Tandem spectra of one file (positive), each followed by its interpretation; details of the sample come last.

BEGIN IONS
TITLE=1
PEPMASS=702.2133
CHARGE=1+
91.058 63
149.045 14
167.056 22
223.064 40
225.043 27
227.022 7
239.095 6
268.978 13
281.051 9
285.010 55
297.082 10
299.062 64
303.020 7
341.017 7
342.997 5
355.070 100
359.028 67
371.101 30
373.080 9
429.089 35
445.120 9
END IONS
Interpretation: Reads as siloxane background ion. tR 15.2 min.

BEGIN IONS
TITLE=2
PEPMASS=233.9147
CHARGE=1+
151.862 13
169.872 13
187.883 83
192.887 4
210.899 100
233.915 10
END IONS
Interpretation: Reads as inorganic or metal-containing ion. tR 13.3 min.

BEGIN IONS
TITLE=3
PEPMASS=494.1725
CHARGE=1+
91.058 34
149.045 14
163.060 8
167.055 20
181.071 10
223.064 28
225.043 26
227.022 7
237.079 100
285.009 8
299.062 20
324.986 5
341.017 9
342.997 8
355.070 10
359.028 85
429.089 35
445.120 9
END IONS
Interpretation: Reads as siloxane background ion. tR 13.3 min.

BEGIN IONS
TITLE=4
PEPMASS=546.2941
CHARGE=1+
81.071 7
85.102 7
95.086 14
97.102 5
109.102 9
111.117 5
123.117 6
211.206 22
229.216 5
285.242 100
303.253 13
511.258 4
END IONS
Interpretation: A weak lead: SQMG 14:0, C23H44O11S, [M+NH4]+. tR 15.2 min.
Peaks: 511.258 C23H43O10S+; 303.253 C17H35O4+; 285.242 C17H33O3+; 211.206 C14H27O+; 123.117 C9H15+; 111.117 C8H15+; 109.102 C8H13+; 97.102 C7H13+; 95.086 C7H11+; 85.102 C6H13+; 81.071 C6H9+

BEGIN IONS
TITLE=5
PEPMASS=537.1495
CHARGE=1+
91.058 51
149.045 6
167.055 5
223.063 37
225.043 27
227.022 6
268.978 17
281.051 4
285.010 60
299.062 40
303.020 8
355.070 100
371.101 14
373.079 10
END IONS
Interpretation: Reads as siloxane background ion. tR 13.2 min.

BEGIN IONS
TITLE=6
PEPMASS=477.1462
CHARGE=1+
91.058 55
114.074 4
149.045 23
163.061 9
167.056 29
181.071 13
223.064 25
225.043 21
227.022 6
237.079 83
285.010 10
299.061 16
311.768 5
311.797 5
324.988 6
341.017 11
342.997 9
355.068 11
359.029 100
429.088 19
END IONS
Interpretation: Reads as siloxane background ion. tR 13.3 min.

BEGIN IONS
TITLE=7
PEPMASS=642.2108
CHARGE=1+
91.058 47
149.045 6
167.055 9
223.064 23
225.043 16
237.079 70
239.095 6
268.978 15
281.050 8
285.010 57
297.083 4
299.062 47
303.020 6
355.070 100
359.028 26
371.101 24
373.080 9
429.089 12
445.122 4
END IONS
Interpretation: Reads as siloxane background ion. tR 15.1 min.

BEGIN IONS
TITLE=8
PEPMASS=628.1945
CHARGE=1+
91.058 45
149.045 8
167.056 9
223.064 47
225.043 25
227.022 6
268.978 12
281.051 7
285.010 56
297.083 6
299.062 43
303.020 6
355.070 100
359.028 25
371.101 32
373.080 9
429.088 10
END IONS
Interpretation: Reads as siloxane background ion. tR 13.6 min.

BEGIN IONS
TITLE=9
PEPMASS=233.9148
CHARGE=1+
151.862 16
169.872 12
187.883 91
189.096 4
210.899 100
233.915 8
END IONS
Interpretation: Reads as inorganic or metal-containing ion. tR 15.0 min.

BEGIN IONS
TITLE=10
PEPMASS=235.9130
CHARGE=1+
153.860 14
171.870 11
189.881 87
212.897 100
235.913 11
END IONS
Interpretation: Reads as inorganic or metal-containing ion. tR 13.8 min.

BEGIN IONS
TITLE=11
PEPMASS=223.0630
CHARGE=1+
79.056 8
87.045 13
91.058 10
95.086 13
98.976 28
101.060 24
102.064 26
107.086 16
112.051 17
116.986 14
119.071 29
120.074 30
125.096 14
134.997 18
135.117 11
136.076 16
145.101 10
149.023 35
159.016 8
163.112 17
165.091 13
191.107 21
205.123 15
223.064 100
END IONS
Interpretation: Low-mass fragments fit 136.076 C8H10NO+, 119.071 C5H11O3+, 107.086 C8H11+, 101.060 C5H9O2+, 95.086 C7H11+, 87.045 C4H7O2+. No confident formula. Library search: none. tR 13.1 min.

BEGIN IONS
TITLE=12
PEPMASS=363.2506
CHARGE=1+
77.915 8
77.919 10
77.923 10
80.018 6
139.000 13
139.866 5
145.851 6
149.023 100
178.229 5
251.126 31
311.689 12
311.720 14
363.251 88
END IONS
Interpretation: Best ion formula, uncertain: C20H36NaO4+. This spectrum alone may not be enough to confirm it. tR 13.7 min.

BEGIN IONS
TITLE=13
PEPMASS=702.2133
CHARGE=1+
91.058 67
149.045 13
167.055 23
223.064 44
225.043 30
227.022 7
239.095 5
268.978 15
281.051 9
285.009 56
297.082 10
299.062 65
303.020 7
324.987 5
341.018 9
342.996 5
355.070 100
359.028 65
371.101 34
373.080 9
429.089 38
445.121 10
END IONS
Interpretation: Reads as siloxane background ion. tR 14.2 min.

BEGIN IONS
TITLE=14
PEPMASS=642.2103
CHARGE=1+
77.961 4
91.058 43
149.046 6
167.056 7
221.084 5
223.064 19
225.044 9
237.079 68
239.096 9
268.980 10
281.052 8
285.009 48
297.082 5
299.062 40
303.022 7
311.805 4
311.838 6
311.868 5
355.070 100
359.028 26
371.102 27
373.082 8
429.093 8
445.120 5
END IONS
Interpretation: Reads as siloxane background ion. tR 14.5 min.

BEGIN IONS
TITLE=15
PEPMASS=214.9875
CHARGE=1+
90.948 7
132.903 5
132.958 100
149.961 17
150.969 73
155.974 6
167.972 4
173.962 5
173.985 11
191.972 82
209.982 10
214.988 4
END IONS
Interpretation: Reads as inorganic or metal-containing ion. tR 15.3 min.

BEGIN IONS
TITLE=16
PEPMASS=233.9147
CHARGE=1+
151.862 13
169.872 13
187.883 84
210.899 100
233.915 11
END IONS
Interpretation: Reads as inorganic or metal-containing ion. tR 14.2 min.

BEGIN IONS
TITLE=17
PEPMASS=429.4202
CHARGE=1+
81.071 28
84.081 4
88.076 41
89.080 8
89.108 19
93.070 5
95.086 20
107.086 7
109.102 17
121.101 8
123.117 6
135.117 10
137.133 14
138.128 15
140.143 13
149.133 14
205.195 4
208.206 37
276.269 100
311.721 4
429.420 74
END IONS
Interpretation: Tentatively CC(C)=CCNCCCCN(CC=C(C)C)CC1C(C)=CCC2C(C)(C)CCCC12C or a related isomer (C29H52N2, [M+H]+). tR 13.8 min.
Ranked candidates for C29H52N2 [M+H]+: CC(C)=CCNCCCCN(CC=C(C)C)CC1C(C)=CCC2C(C)(C)CCCC12C 0.19; CC(C)=CCCC(C)=CCCC(C)=CCNCCCCNCC=C(C)CCC=C(C)C (in silico) 0.10; not listed 0.71
Peaks: 429.420 C29H53N2+ precursor; 276.269 C19H34N+; 208.206 C14H26N+; 205.195 C15H25+; 149.133 C11H17+; 140.143 C9H18N+; 138.128 C9H16N+; 137.133 C10H17+; 135.117 C10H15+; 123.117 C9H15+; 121.101 C9H13+; 109.102 C8H13+; 107.086 C8H11+; 95.086 C7H11+; 93.070 C7H9+; 89.108 C4H13N2+; 84.081 C5H10N+; 81.071 C6H9+

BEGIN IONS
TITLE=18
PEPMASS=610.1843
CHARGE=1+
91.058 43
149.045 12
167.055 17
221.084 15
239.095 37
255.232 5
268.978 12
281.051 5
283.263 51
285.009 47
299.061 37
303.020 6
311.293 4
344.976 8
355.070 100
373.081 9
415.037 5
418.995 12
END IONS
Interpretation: Reads as siloxane background ion. tR 15.2 min.

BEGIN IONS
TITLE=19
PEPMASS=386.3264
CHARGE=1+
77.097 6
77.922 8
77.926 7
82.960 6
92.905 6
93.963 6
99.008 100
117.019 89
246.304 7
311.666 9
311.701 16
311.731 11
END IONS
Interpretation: Ranked ion formulas (unconfirmed): C22H44NO4+ (41% of fragment height). Under C22H44NO4+: main product ions: 117.019 C4H5O4+, 99.008 C4H3O3+. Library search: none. tR 13.7 min.

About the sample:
Source given for the study: environmental samples
MS platform: Q Exactive
Preparation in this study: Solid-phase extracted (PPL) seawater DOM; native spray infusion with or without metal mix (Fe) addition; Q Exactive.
Sample metadata: material: surface seawater DOM (PPL extract); method: native electrospray, Q Exactive; setting: California Current Ecosystem surface seawater; treatment: no metal added
Dataset: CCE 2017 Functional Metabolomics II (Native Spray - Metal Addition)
Keywords: DOM, Native ESI, Functional Metabolomics
